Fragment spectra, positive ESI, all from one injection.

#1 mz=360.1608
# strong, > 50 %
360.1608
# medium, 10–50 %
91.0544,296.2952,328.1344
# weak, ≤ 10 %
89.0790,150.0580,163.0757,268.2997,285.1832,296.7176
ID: Mass differences fit CH4O to 328.1344. By mass alone: 91.0544 C7H7+. Possible markers: 91.0544 (benzyl or tropylium). Retention 328 s.

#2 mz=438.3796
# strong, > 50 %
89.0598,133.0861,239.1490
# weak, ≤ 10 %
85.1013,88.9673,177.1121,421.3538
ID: Likely formula C23H48O6 ([M+NH4]+, ion C23H52NO6+). Likely class: Organooxygen compounds. Confidence 0.89. Retention 334 s.
Possible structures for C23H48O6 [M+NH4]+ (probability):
2-[2-[2-[2-(2-tridecoxyethoxy)ethoxy]ethoxy]ethoxy]ethanol, CCCCCCCCCCCCCOCCOCCOCCOCCOCCO (13%)
CCCCCCCCCCCC(C)OCCOCCOCCOCCOCCO (in silico) (8%)
CCCCCCCC(CCCCC)OCCOCCOCCOCCOCCO (3%)
other (76%)

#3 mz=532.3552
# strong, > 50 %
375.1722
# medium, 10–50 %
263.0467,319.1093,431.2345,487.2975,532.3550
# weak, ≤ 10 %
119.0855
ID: Ranked ion formulas (unconfirmed): C31H51NO4P+ (96% of fragment height). Mass differences fit C2H7N to 487.2975. By mass alone: 119.0855 C9H11+. Retention 336 s.

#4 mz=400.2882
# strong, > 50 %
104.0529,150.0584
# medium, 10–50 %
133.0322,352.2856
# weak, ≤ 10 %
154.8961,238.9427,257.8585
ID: Tentatively the lipid FA 17:1 amide of methionine (C22H41NO3S, [M+H]+). Confidence 0.53. Retention 337 s.

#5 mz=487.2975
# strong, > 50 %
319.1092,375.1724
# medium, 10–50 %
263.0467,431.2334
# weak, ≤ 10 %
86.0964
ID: [M+H]+ of C29H43O4P; best candidate, uncertain: CC(C)(C)c1cc2c(c(C(C)(C)C)c1)OP(=O)(O)Oc1c(cc(C(C)(C)C)cc1C(C)(C)C)C2. Likely class: Organic phosphoric acids and derivatives. Confidence 0.54. Retention 338 s.
Possible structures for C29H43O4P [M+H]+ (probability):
CC(C)(C)c1cc2c(c(C(C)(C)C)c1)OP(=O)(O)Oc1c(cc(C(C)(C)C)cc1C(C)(C)C)C2 (54%)
CC(C)(C)c1ccc2c(C(C)(C)C)c1Cc1c(C(C)(C)C)ccc(c1C(C)(C)C)OP(=O)(O)O2 (4%)
COP1(=O)Oc2c(cc(C(C)(C)C)cc2C(C)(C)C)-c2cc(C(C)(C)C)cc(C(C)(C)C)c2O1 (4%)
CC(C)(C)c1cc2c(c(C(C)(C)C)c1)Cc1c(cc(C(C)(C)C)cc1C(C)(C)C)OP(=O)(O)O2 (4%)
other (34%)

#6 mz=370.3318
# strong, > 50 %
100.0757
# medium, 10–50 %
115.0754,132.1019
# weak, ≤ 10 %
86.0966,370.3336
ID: Main product ions: 132.1019 C6H14NO2+, 115.0754 C6H11O2+, 100.0757 C5H10NO+, 86.0966 C5H12N+. Likely 6-(hexadecanoylamino)hexanoic acid, CCCCCCCCCCCCCCCC(=O)NCCCCCC(=O)O or a close isomer (C22H43NO3, [M+H]+). Confidence 0.75. Retention 344 s.

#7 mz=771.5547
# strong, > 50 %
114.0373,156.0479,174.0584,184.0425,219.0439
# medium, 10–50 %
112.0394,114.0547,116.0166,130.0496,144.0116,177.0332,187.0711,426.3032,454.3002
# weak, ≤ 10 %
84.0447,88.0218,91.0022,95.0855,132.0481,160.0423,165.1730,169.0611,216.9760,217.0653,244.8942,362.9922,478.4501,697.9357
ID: By mass alone: 169.0611 C7H9N2O3+, 130.0496 C5H8NO3+, 114.0547 C5H8NO2+, 112.0394 C5H6NO2+, 95.0855 C7H11+. Retention 345 s.

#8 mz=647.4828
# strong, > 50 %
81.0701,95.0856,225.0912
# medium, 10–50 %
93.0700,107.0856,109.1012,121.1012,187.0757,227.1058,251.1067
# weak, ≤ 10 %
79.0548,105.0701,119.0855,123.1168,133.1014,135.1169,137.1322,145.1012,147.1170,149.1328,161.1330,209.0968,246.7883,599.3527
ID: Assigned ions: 225.0912 C15H13O2+, 121.1012 C9H13+, 95.0856 C7H11+, 81.0701 C6H9+. Ion formula probably C46H63O2+. Confidence 0.58. Retention 349 s.

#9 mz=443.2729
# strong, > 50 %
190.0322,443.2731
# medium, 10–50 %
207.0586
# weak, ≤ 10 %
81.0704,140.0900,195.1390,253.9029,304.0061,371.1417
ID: Ranked ion formulas (unconfirmed): C26H39N2O2S+ (72% of fragment height). The first would be C26H38N2O2S as [M+H]+. Retention 349 s.

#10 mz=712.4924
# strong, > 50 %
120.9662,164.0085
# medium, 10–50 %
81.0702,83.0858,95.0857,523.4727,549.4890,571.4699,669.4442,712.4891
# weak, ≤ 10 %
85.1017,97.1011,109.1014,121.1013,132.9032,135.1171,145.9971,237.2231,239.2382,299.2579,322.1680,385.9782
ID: Ion formula probably C37H72NNaO8P+. A better scan would help confirm this. Confidence 0.86. Retention 460 s.

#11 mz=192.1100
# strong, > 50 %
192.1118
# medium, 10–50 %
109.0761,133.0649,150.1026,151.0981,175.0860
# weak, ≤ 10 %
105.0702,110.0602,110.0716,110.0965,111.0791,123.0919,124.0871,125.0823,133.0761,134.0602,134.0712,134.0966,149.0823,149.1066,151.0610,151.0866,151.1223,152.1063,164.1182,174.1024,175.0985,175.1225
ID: By mass alone: 150.1026 C8H12N3+, 149.0823 C7H9N4+, 124.0871 C6H10N3+, 123.0919 C7H11N2+, 109.0761 C6H9N2+. Retention 461 s.

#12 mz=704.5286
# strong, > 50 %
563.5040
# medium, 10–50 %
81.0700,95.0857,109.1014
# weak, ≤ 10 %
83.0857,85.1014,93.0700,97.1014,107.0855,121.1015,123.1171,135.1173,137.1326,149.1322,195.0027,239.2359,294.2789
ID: Ion formula probably C38H74NO10+. The call may need more than this one scan. Confidence 0.50. Retention 462 s.

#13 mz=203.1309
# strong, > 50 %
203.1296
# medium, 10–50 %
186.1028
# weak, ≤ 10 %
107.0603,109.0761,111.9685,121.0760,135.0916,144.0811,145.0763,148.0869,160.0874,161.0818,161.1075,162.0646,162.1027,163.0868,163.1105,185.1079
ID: Fragments: 186.1028 C11H12N3+, 162.1027 C9H12N3+. Ion formula probably C11H15N4+. Confidence 0.84. Retention 462 s.

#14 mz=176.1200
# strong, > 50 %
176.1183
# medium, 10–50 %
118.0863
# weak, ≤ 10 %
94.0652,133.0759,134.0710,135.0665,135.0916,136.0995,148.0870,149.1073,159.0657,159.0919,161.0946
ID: Likely formula C10H13N3 ([M+H]+, ion C10H14N3+). Retention 463 s.

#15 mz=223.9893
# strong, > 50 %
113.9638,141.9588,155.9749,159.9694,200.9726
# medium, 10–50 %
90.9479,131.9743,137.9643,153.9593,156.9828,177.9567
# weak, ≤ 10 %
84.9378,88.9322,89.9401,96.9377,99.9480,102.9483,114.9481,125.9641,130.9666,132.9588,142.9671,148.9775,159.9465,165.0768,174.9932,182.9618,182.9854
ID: Reads as inorganic or metal-containing ion. Confidence 0.80. Retention 463 s.

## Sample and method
Organisms in the study include: Pseudomonas, Bacillus
Acquired on: Q Exactive
Run details: time: 72 hours
Study: Pseud Bac timecourse
